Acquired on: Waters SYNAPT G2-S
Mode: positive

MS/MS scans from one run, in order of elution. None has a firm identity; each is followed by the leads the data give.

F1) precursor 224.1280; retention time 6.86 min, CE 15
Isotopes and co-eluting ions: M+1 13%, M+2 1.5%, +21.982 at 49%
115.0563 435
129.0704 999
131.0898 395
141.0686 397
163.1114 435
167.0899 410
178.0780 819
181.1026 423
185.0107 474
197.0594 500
Best ion formula, uncertain: C12H18NO3+. Some main peaks are unassigned, so the spectrum may be mixed.

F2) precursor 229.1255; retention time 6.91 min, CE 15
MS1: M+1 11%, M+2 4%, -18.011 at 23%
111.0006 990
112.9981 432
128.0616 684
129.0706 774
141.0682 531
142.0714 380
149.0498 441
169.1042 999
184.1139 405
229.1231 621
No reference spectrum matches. No formula scored well. Precursor loses C2H4O2 to 169.1042.

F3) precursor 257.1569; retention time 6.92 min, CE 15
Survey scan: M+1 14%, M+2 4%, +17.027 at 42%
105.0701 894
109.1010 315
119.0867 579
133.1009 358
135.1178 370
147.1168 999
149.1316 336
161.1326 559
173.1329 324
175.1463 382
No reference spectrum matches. Ranked ion formulas (unconfirmed): C14H25O2S+ 0.85. If C14H25O2S+: main product ions: 173.1329 C13H17+, 161.1326 C12H17+, 149.1316 C11H17+, 147.1168 C11H15+, 135.1178 C10H15+, 133.1009 C10H13+, 119.0867 C9H11+, 109.1010 C8H13+, 105.0701 C8H9+.

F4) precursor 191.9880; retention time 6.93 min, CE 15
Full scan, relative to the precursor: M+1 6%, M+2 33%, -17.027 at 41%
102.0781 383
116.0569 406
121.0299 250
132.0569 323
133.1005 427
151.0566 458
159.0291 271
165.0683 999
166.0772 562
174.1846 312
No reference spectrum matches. No formula scored well.

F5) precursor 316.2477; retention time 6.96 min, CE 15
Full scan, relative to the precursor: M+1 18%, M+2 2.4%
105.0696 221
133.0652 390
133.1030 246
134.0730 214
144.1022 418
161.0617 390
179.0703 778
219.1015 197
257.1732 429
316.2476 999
Best ion formula, uncertain: C17H34NO4+. This scan alone may not settle the call.

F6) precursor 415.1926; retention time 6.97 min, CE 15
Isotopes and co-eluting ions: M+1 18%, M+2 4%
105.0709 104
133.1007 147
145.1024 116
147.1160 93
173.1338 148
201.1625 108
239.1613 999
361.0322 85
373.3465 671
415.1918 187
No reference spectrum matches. No formula scored well. Precursor loses C6H8O6 to 239.1613. Fragments with one fitting formula: 145.1024 C11H13+, 105.0709 C8H9+.

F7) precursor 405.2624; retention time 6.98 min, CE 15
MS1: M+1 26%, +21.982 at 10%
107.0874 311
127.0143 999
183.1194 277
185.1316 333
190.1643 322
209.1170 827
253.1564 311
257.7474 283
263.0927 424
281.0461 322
Best ion formula, uncertain: C24H37O5+. This scan alone may not settle the call. Some main peaks are unassigned, so the spectrum may be mixed.

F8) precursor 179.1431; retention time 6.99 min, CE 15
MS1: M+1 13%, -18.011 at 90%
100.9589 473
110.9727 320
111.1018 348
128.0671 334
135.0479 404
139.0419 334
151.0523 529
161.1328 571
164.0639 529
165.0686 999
Best ion formula, uncertain: C12H19O+. Some main peaks are unassigned, so the spectrum may be mixed.

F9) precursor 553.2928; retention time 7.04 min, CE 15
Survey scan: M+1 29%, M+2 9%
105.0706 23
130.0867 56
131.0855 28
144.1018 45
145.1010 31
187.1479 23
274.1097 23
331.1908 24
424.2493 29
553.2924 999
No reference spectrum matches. No formula scored well. Precursor loses C5H7NO3 to 424.2493. Fragments with one fitting formula: 131.0855 C10H11+, 105.0706 C8H9+.

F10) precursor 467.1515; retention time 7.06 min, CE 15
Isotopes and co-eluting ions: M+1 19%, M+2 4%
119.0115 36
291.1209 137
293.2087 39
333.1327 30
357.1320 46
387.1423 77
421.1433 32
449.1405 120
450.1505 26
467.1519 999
Best ion formula, uncertain: C20H28NaO11+.
Peak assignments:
467.1519 = precursor
449.1405 = C20H26NaO10+ (loss of H2O)
387.1423 = C19H24NaO7+ (loss of CH4O4)
357.1320 = C18H22NaO6+
291.1209 = C14H20NaO5+

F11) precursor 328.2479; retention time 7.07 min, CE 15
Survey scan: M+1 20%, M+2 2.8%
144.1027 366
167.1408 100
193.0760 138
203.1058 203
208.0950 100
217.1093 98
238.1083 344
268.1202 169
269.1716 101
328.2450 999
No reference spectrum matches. No formula scored well.

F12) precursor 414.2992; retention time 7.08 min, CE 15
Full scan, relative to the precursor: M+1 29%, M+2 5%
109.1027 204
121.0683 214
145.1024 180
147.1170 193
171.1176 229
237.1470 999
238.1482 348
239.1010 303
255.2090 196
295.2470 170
Best ion formula, uncertain: C26H40NO3+.
Peak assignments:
255.2090 = C19H27+
237.1470 = C14H21O3+
171.1176 = C13H15+
147.1170 = C11H15+
145.1024 = C11H13+

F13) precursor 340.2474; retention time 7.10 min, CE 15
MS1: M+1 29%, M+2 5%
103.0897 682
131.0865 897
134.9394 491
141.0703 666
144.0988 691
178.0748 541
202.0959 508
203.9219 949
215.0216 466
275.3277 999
Best ion formula, uncertain: C19H34NO4+. This scan alone may not settle the call. Some main peaks are unassigned, so the spectrum may be mixed.

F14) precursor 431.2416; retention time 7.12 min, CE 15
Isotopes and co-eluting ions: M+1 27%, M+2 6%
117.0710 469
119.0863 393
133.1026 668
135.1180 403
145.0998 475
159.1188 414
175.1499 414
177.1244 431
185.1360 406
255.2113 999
Best ion formula, uncertain: C25H35O6+.

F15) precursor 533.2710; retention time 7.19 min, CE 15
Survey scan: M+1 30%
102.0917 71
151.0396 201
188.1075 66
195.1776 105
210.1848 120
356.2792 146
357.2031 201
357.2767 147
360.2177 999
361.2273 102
C27H42NaO9+; most likely C27H42O9 as [M+Na]+. No structure assigned. Class: Steroids and steroid derivatives. This scan alone may not settle the call.
Ranked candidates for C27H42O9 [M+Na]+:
17alpha-hydroxypregnanolone glucuronide, CC(=O)C1(O)CCC2C3CCC4CC(OC5OC(C(=O)O)C(O)C(O)C5O)CCC4(C)C3CCC21C: 0.06
CC12CCC(O)CC1CCC1C2CCC2(C)C(C(=O)COC3OC(C(=O)O)C(O)C(O)C3O)CCC12: 0.05
not listed: 0.89
Peak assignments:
357.2031 = C20H30NaO4+
151.0396 = C8H7O3+

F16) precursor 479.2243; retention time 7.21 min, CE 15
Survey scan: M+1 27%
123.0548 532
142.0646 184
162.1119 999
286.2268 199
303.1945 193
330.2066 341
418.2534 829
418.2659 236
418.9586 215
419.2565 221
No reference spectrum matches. No formula scored well. Precursor loses C6H8O6 to 303.1945.

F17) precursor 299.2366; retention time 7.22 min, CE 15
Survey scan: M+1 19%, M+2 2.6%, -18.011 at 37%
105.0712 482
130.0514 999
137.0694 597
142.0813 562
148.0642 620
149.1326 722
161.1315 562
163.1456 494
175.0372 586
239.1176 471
Best ion formula, uncertain: C21H31O+. This scan alone may not settle the call. Some main peaks are unassigned, so the spectrum may be mixed.

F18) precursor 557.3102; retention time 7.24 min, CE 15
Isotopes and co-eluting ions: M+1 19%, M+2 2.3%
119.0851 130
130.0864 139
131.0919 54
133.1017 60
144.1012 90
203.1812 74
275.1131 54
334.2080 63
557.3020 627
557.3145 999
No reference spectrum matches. No formula scored well. Fragments with one fitting formula: 133.1017 C10H13+.

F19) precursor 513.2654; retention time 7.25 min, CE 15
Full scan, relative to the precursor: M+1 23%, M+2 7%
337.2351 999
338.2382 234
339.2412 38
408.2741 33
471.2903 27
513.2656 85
C24H42NaO10+; most likely C24H42O10 as [M+Na]+. No structure assigned. Class: Fatty Acyls.
Ranked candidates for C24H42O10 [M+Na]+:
10-Hydroxy-octadec-12Z-enoate-9-glucuronide, CCCCCC=CCC(O)C(CCCCCCCC(=O)O)OC1OC(C(=O)O)C(O)C(O)C1O: 0.09
9-Hydroxy-10-O-glucuronoside-12Z-octadecenoate, CCCCCC=CCC(OC1OC(C(=O)O)C(O)C(O)C1O)C(O)CCCCCCCC(=O)O: 0.07
12-Hydroxy-13-O-glucuronoside-octadec-9Z-enoate, CCCCCC(O)C(CC=CCCCCCCCC(=O)O)OC1OC(C(=O)O)C(O)C(O)C1O: 0.06
12-O-Glucuronoside-13-hydroxyoctadec-9Z-enoate, CCCCCC(OC1OC(C(=O)O)C(O)C(O)C1O)C(O)CC=CCCCCCCCC(=O)O: 0.06
not listed: 0.72
Peak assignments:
513.2656 = precursor
337.2351 = C18H34NaO4+

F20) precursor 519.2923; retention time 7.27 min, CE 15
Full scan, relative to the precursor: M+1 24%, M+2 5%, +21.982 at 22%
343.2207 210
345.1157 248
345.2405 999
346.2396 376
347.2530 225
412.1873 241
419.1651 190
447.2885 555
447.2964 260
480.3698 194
Best ion formula, uncertain: C27H44NaO8+. This scan alone may not settle the call.

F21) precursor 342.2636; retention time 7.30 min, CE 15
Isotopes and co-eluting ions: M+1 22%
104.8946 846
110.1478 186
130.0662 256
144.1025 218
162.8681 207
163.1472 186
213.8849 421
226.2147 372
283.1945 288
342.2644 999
Best ion formula, uncertain: C19H36NO4+. This scan alone may not settle the call. Some main peaks are unassigned, so the spectrum may be mixed.

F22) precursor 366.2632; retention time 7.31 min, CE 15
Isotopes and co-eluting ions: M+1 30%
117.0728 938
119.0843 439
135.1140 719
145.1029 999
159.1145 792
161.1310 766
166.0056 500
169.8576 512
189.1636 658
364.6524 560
Best ion formula, uncertain: C21H36NO4+. Some main peaks are unassigned, so the spectrum may be mixed.

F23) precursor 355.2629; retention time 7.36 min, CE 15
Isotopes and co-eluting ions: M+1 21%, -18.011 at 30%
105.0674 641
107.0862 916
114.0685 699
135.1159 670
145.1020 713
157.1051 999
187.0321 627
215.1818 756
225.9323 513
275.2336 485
Composition C24H35O2+; not identified further. This scan alone may not settle the call. Some main peaks are unassigned, so the spectrum may be mixed.

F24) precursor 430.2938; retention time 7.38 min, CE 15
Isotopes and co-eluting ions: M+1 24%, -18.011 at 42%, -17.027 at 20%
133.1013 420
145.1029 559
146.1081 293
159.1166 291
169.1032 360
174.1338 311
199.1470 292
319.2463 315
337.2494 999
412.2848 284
Best ion formula, uncertain: C26H40NO4+. This scan alone may not settle the call. Some main peaks are unassigned, so the spectrum may be mixed.

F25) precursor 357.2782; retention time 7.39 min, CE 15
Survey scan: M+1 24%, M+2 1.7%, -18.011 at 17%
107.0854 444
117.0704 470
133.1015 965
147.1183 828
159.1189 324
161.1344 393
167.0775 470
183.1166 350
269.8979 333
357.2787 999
Best ion formula, uncertain: C24H37O2+. Some main peaks are unassigned, so the spectrum may be mixed.

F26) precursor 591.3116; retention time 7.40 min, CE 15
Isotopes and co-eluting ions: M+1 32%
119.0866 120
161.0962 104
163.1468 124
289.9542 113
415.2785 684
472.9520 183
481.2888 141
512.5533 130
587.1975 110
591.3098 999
Composition C30H48NaO10+; not identified further. This scan alone may not settle the call.

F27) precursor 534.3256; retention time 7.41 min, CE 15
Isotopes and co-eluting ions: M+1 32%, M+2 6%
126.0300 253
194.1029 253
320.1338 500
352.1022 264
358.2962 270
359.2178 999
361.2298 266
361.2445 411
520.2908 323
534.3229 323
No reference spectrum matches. No formula scored well. Precursor loses C6H8O6 to 358.2962.

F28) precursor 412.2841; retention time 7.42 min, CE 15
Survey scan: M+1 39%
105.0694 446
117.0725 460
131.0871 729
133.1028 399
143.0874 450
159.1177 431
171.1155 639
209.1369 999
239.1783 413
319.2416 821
Best ion formula, uncertain: C26H38NO3+. This scan alone may not settle the call. Some main peaks are unassigned, so the spectrum may be mixed.

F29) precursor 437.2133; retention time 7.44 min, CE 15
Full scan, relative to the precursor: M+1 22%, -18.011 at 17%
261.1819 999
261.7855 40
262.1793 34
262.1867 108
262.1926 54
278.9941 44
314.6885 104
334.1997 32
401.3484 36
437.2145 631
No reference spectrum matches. Ranked ion formulas (unconfirmed): C18H33N2O10+ 0.09. Precursor loses C6H8O6 to 261.1819.

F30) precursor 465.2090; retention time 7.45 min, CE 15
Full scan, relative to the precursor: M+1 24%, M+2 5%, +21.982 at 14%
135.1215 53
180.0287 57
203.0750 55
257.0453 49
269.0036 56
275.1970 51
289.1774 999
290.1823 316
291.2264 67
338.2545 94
Best ion formula, uncertain: C22H34NaO9+.
Peak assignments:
289.1774 = C16H26NaO3+
275.1970 = C16H28NaO2+

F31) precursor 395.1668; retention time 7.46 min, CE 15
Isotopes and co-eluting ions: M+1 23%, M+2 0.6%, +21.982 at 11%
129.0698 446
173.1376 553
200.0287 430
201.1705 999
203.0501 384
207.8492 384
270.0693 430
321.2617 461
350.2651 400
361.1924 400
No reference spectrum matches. No formula scored well. Fragments with one fitting formula: 129.0698 C10H9+.

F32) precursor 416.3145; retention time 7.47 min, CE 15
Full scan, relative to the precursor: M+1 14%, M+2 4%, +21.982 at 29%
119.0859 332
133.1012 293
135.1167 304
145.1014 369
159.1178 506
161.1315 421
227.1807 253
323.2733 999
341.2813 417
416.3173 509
[M+H-H2O]+ of C26H43NO4; probably Glycolithocholic acid, CC(CCC(=O)NCC(=O)O)C1CCC2C3CCC4CC(O)CCC4(C)C3CCC12C or a near isomer. Class: Steroids and steroid derivatives.
Ranked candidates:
Glycolithocholic acid, CC(CCC(=O)NCC(=O)O)C1CCC2C3CCC4CC(O)CCC4(C)C3CCC12C as [M+H-H2O]+: 0.30
CC(CCC(=O)NCC(=O)O)C1CCC2C3CCC4CC=CCC4(C)C3CCC12C as [M+H]+ (in silico): 0.03
not listed: 0.67
Peak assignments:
416.3173 = precursor
341.2813 = C24H37O+ (loss of C2H5NO2)
323.2733 = C24H35+ (loss of C2H7NO3)
227.1807 = C17H23+
161.1315 = C12H17+
159.1178 = C12H15+
145.1014 = C11H13+
135.1167 = C10H15+
133.1012 = C10H13+
119.0859 = C9H11+

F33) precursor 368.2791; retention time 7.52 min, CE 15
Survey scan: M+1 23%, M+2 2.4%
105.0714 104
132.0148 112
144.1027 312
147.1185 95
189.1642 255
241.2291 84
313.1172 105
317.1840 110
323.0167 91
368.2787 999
Best ion formula, uncertain: C21H38NO4+.

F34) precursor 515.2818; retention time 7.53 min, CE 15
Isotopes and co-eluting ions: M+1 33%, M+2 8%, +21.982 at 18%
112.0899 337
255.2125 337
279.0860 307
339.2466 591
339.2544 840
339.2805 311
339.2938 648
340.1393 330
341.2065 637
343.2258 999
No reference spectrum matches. No formula scored well.
